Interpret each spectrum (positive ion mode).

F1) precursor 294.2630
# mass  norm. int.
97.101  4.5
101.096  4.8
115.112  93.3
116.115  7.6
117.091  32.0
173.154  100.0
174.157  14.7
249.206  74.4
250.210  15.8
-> C15H36NO4+; most likely C15H32O4 as [M+NH4]+. No structure assigned. RT = 8.0 min.
Candidates for C15H32O4 [M+NH4]+, with the chance of each: 1-[2-[2-(2-ethoxypropoxy)propoxy]propoxy]butane, CCCCOCC(C)OCC(C)OCC(C)OCC (11%); not listed (89%)
Peaks: 249.206 C13H29O4+ loss of C2H7N; 117.091 C6H13O2+ loss of C9H23NO2; 115.112 C7H15O+ loss of C8H21NO3; 101.096 C6H13O+ loss of C9H23NO3; 97.101 C7H13+ loss of C8H23NO4

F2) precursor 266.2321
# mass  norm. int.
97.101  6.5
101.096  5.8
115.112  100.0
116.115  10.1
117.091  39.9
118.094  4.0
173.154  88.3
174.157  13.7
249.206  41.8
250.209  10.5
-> [M+NH4]+ of C13H28O4; best candidate, uncertain: Tri(propylene glycol) butyl ether, CCCCOCC(C)OCC(C)OCC(C)O. RT = 8.0 min.
Candidates for C13H28O4 [M+NH4]+, with the chance of each: Tri(propylene glycol) butyl ether, CCCCOCC(C)OCC(C)OCC(C)O (70%); 3-[3-(3-butoxypropoxy)propoxy]propan-1-ol, CCCCOCCCOCCCOCCCO (8%); not listed (22%)
Peaks: 249.206 C13H29O4+ loss of NH3; 173.154 C10H21O2+ loss of C3H11NO2; 117.091 C6H13O2+ loss of C7H19NO2; 115.112 C7H15O+ loss of C6H17NO3; 101.096 C6H13O+ loss of C7H19NO3; 97.101 C7H13+ loss of C6H19NO4

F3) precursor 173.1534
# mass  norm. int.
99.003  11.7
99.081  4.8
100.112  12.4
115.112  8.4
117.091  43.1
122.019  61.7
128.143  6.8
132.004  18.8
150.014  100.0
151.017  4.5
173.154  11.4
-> C10H21O2+; most likely C10H20O2 as [M+H]+. No structure assigned. Much of the strong signal is not assigned to this ion. RT = 8.0 min

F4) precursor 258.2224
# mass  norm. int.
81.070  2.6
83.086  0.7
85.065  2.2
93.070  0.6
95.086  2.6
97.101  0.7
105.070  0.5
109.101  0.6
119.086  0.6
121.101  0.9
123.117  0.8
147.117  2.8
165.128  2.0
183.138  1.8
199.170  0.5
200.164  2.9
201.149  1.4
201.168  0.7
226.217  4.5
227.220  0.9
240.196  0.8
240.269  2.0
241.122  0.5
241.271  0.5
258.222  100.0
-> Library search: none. Formula: undetermined. Low-mass fragments fit 147.117 C11H15+, 123.117 C9H15+, 121.101 C9H13+, 119.086 C9H11+, 109.101 C8H13+, 105.070 C8H9+, 97.101 C7H13+, 95.086 C7H11+, 93.070 C7H9+, 83.086 C6H11+, 81.070 C6H9+. RT = 8.0 min

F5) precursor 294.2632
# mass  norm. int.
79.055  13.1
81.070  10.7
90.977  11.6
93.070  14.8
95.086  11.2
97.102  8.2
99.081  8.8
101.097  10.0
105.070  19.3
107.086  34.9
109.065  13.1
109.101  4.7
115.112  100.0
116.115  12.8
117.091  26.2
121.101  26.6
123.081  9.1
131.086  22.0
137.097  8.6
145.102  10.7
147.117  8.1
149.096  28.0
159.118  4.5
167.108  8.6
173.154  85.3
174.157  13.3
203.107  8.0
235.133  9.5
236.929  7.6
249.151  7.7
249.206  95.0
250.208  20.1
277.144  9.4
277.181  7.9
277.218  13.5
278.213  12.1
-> C15H36NO4+; most likely C15H32O4 as [M+NH4]+. No structure assigned. A better scan would help confirm this. RT = 8.1 min.
Peaks: 249.206 C13H29O4+ loss of C2H7N; 147.117 C11H15+ loss of C4H21NO4; 137.097 C9H13O+ loss of C6H23NO3; 123.081 C8H11O+ loss of C7H25NO3; 121.101 C9H13+ loss of C6H23NO4; 117.091 C6H13O2+ loss of C9H23NO2; 115.112 C7H15O+ loss of C8H21NO3; 109.101 C8H13+ loss of C7H23NO4; 109.065 C7H9O+ loss of C8H27NO3; 107.086 C8H11+ loss of C7H25NO4; 105.070 C8H9+ loss of C7H27NO4; 101.097 C6H13O+ loss of C9H23NO3; 99.081 C6H11O+ loss of C9H25NO3; 97.102 C7H13+ loss of C8H23NO4; 95.086 C7H11+ loss of C8H25NO4; 93.070 C7H9+; 81.070 C6H9+; 79.055 C6H7+

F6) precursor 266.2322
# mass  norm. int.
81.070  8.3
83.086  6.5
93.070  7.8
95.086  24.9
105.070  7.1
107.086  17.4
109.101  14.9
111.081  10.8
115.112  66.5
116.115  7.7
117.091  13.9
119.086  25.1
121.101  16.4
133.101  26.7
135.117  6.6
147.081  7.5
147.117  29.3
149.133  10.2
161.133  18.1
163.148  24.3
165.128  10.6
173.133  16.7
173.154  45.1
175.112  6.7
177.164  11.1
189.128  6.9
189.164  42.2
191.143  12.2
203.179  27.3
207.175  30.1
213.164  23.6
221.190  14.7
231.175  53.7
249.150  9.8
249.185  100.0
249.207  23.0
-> Ion formula C13H32NO4+; adduct and structure open. This ion alone may not settle the call. RT = 8.1 min

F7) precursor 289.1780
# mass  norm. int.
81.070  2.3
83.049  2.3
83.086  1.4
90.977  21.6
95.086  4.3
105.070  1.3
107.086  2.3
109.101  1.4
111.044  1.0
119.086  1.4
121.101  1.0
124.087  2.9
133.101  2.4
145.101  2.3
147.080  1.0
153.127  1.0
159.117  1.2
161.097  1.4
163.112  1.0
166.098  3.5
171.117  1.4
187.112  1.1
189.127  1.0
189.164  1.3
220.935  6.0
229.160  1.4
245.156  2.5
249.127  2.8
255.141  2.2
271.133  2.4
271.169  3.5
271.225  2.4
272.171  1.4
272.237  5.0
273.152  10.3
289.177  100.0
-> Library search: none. Formula: undetermined. Mass differences fit H2O to 271.169. Low-mass fragments fit 171.117 C13H15+, 159.117 C12H15+, 145.101 C11H13+, 133.101 C10H13+, 119.086 C9H11+, 109.101 C8H13+, 107.086 C8H11+, 105.070 C8H9+, 95.086 C7H11+, 83.086 C6H11+, 81.070 C6H9+. RT = 8.1 min

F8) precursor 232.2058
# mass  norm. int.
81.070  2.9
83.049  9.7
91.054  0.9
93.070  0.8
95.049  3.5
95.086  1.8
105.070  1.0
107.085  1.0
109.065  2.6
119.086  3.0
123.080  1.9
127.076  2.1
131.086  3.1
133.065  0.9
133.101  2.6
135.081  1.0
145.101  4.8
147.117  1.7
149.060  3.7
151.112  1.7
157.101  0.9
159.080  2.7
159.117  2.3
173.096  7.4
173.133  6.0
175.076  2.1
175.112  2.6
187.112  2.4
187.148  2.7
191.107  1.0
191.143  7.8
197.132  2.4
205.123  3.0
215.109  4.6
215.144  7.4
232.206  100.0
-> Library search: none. Formula: undetermined. Mass differences fit C2H7N to 187.148, C3H9N to 173.133. Low-mass fragments fit 173.133 C13H17+, 159.117 C12H15+, 147.117 C11H15+, 145.101 C11H13+, 133.101 C10H13+, 131.086 C10H11+, 119.086 C9H11+, 107.085 C8H11+, 105.070 C8H9+, 95.086 C7H11+, 93.070 C7H9+, 91.054 C7H7+, 81.070 C6H9+. RT = 8.1 min

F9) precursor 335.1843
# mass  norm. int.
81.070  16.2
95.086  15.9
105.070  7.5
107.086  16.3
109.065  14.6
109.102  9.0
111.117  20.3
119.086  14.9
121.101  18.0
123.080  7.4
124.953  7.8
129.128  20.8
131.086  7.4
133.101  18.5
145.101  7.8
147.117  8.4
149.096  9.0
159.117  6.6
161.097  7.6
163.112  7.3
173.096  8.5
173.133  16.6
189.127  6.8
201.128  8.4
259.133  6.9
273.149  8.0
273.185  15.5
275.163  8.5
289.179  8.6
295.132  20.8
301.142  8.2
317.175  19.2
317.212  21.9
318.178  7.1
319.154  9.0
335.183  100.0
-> C19H27O5+; most likely C19H26O5 as [M+H]+. No structure assigned. RT = 8.1 min.
Peaks: 335.183 C19H27O5+ (precursor); 319.154 C18H23O5+ loss of CH4; 317.175 C19H25O4+ loss of H2O; 301.142 C18H21O4+ loss of CH6O; 289.179 C18H25O3+ loss of CH2O2; 275.163 C17H23O3+ loss of C2H4O2; 273.185 C18H25O2+ loss of CH2O3; 273.149 C17H21O3+ loss of C2H6O2; 259.133 C16H19O3+ loss of C3H8O2; 201.128 C14H17O+ loss of C5H10O4; 189.127 C13H17O+ loss of C6H10O4; 173.133 C13H17+ loss of C6H10O5; 173.096 C12H13O+ loss of C7H14O4; 163.112 C11H15O+ loss of C8H12O4; 161.097 C11H13O+ loss of C8H14O4; 159.117 C12H15+ loss of C7H12O5; 149.096 C10H13O+ loss of C9H14O4; 147.117 C11H15+ loss of C8H12O5; 145.101 C11H13+ loss of C8H14O5; 133.101 C10H13+; 131.086 C10H11+; 129.128 C8H17O+; 123.080 C8H11O+; 121.101 C9H13+; 119.086 C9H11+; 111.117 C8H15+; 109.102 C8H13+; 109.065 C7H9O+; 107.086 C8H11+; 105.070 C8H9+; 95.086 C7H11+; 81.070 C6H9+

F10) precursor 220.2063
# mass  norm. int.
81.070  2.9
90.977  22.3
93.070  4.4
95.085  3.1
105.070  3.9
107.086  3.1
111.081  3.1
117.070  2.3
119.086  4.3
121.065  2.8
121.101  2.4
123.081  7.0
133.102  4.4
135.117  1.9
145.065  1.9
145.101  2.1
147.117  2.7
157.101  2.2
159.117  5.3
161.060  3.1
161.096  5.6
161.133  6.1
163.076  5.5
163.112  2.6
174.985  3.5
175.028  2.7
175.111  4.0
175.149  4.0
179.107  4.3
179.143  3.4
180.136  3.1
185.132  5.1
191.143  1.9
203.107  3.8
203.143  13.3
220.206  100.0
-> Tentative composition C15H26N+. RT = 8.1 min

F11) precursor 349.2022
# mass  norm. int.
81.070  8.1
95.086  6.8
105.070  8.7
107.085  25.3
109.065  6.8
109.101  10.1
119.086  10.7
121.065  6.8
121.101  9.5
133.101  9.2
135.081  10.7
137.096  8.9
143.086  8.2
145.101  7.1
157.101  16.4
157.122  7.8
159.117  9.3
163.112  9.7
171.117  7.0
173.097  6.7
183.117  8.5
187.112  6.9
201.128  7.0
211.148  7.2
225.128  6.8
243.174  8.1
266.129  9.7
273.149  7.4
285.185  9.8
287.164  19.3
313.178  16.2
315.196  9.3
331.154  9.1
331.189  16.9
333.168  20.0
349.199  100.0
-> C20H29O5+; most likely C20H28O5 as [M+H]+. No structure assigned. RT = 8.2 min.
Peaks: 349.199 C20H29O5+ (precursor); 333.168 C19H25O5+ loss of CH4; 331.189 C20H27O4+ loss of H2O; 313.178 C20H25O3+ loss of 2 H2O; 287.164 C18H23O3+ loss of C2H6O2; 285.185 C19H25O2+ loss of CH2O2 + H2O; 273.149 C17H21O3+ loss of C3H8O2; 266.129 C18H18O2+•; 243.174 C17H23O+ loss of C3H6O4; 211.148 C16H19+ loss of C4H10O5; 201.128 C14H17O+ loss of C6H12O4; 187.112 C13H15O+ loss of C7H14O4; 183.117 C14H15+ loss of C6H14O5; 173.097 C12H13O+ loss of C8H16O4; 171.117 C13H15+ loss of C7H14O5; 163.112 C11H15O+ loss of C9H14O4; 159.117 C12H15+ loss of C8H14O5; 157.122 C9H17O2+ loss of C11H12O3; 157.101 C12H13+ loss of C8H16O5; 145.101 C11H13+; 143.086 C11H11+; 137.096 C9H13O+; 135.081 C9H11O+; 133.101 C10H13+; 121.101 C9H13+; 121.065 C8H9O+; 119.086 C9H11+; 109.101 C8H13+; 109.065 C7H9O+; 107.085 C8H11+; 105.070 C8H9+; 95.086 C7H11+; 81.070 C6H9+

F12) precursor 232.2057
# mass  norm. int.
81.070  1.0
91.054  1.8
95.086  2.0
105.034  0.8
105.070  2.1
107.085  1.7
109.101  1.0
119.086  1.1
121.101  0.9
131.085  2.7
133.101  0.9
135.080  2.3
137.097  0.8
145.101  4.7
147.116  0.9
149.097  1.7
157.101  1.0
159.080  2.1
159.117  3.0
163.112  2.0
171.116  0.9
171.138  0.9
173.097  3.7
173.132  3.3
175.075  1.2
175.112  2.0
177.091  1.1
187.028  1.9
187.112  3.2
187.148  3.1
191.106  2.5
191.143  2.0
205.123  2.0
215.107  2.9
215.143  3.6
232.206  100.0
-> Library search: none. Formula: undetermined. Mass differences fit C2H7N to 187.148, C3H9N to 173.132. Low-mass fragments fit 173.132 C13H17+, 159.117 C12H15+, 147.116 C11H15+, 145.101 C11H13+, 133.101 C10H13+, 131.085 C10H11+, 121.101 C9H13+, 119.086 C9H11+, 109.101 C8H13+, 107.085 C8H11+, 105.070 C8H9+, 95.086 C7H11+, 91.054 C7H7+, 81.070 C6H9+. RT = 8.2 min

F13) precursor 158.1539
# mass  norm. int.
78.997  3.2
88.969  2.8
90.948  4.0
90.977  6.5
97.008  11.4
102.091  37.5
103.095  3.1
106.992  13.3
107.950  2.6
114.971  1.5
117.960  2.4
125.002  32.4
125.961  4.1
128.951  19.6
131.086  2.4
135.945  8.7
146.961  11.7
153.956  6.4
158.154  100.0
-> C9H20NO+; most likely C9H19NO as [M+H]+. No structure assigned. RT = 8.2 min

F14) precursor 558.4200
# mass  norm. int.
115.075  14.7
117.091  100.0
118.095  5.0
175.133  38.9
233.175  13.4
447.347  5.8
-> [M+NH4]+ of C27H56O10; best candidate, uncertain: PPG (9), CC(O)COC(C)COC(C)COC(C)COC(C)COC(C)COC(C)COC(C)COC(C)CO. RT = 8.2 min.
Candidates for C27H56O10 [M+NH4]+, with the chance of each: PPG (9), CC(O)COC(C)COC(C)COC(C)COC(C)COC(C)COC(C)COC(C)COC(C)CO (66%); not listed (34%)
Peaks: 233.175 C12H25O4+; 175.133 C9H19O3+; 117.091 C6H13O2+; 115.075 C6H11O2+

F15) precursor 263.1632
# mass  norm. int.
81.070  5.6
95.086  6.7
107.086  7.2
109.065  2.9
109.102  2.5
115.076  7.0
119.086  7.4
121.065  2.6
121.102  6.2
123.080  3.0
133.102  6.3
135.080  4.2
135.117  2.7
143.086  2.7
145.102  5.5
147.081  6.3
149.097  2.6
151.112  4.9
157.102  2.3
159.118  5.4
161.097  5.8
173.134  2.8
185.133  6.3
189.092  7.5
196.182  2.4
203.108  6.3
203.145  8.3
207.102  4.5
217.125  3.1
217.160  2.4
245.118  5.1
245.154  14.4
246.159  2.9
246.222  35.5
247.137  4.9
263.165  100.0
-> Ion formula C16H23O3+; adduct and structure open. RT = 8.2 min.
Peaks: 263.165 C16H23O3+ (precursor); 245.154 C16H21O2+ loss of H2O; 217.160 C15H21O+ loss of CH2O2; 207.102 C12H15O3+ loss of C4H8; 203.145 C14H19O+ loss of C2H4O2; 203.108 C13H15O2+ loss of C3H8O; 189.092 C12H13O2+ loss of C4H10O; 185.133 C14H17+ loss of C2H6O3; 173.134 C13H17+ loss of C3H6O3; 161.097 C11H13O+ loss of C5H10O2; 159.118 C12H15+ loss of C4H8O3; 157.102 C12H13+ loss of C4H10O3; 151.112 C10H15O+ loss of C6H8O2; 149.097 C10H13O+ loss of C6H10O2; 147.081 C10H11O+ loss of C6H12O2; 145.102 C11H13+ loss of C5H10O3; 143.086 C11H11+ loss of C5H12O3; 135.117 C10H15+ loss of C6H8O3; 135.080 C9H11O+ loss of C7H12O2; 133.102 C10H13+ loss of C6H10O3; 123.080 C8H11O+ loss of C8H12O2; 121.102 C9H13+ loss of C7H10O3; 121.065 C8H9O+ loss of C8H14O2; 119.086 C9H11+ loss of C7H12O3; 115.076 C6H11O2+ loss of C10H12O; 109.102 C8H13+ loss of C8H10O3; 109.065 C7H9O+ loss of C9H14O2; 107.086 C8H11+ loss of C8H12O3; 95.086 C7H11+ loss of C9H12O3; 81.070 C6H9+ loss of C10H14O3

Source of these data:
Source given for the study: environmental samples
Instrument: Q Exactive
Preparation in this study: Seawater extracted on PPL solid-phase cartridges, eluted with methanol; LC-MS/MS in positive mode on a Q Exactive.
Sample metadata: method: positive mode; material: seawater dissolved organic matter; extract: PPL solid-phase extraction
Dataset: Marine DOM Hawaii K-Bay Survey
